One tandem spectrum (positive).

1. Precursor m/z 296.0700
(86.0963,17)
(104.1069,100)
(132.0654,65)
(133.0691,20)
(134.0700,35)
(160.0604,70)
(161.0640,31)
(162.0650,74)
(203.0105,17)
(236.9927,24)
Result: No annotation. RT 19 s.

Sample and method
Organism or sample type: Rattus norvegicus
Mass spectrometer: Q Exactive
Preparation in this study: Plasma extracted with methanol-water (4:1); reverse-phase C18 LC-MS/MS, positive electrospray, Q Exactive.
Time: day 60
Light cycle: normal light-dark
Latitude and longitude as deposited: 40.10 N, 102.50 W
Method: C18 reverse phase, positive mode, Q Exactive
Material: blood plasma
Extract: methanol-water (4:1)
Treatment: prebiotic diet
Strain: Sprague-Dawley
Dataset: ONR Primary - Rat - plasma
